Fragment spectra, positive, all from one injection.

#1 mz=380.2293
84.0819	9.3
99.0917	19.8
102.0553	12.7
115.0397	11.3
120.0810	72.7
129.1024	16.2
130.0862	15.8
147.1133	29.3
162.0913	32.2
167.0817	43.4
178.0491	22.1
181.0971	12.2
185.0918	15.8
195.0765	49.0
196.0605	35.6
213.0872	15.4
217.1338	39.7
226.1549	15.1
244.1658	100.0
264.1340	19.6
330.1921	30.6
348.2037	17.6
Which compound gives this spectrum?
Losses from the precursor: CH4O to 348.2037. By mass alone: 102.0553 C4H8NO2+, 99.0917 C5H11N2+, 84.0819 C5H10N+. Retention 2.5 min.

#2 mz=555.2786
110.0723	11.3 [C5H8N3+]
116.0710	12.5 [C5H10NO2+]
120.0816	17.0 [C8H10N+]
136.0760	22.0 [C8H10NO+]
147.0758	11.7 [C5H11N2O3+]
148.0614	9.4
155.0822	11.0 [C7H11N2O2+]
167.0822	22.3 [C8H11N2O2+]
171.0912	10.3 [C11H11N2+]
184.1089	22.6 [C8H14N3O2+]
196.0618	9.5
201.1244	21.1 [C9H17N2O3+]
212.1041	100.0 [C9H14N3O3+]
213.0897	26.3
215.1391	16.3 [C10H19N2O3+]
230.1148	28.6 [C9H16N3O4+]
244.1307	31.3
245.1140	92.6
246.1163	15.4
283.1453	16.3
310.1382	13.1
327.1668	43.1
Annotation?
Likely formula C24H38N6O9 ([M+H]+, ion C24H39N6O9+). Retention 2.7 min.

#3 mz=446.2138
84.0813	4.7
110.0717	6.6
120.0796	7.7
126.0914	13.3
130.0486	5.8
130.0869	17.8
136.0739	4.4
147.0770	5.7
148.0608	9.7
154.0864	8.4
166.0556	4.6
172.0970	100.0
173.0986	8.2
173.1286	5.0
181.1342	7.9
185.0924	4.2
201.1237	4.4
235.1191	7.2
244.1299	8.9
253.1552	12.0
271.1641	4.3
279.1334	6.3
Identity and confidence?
Ranked ion formulas (unconfirmed): C19H32N3O9+, score 0.10. Retention 2.5 min.

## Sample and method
Source given for the study: environmental samples
MS platform: maXis
Preparation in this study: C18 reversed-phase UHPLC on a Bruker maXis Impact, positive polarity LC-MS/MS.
Study design: Bacteria isolated from several cave sites were profiled by untargeted LC-MS/MS metabolomics. Samples were run on multi-well plates together with blank and wash runs.
This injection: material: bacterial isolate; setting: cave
Title: Cave Bacteria Metabolic Profiling
Keywords: Cave Bacteria
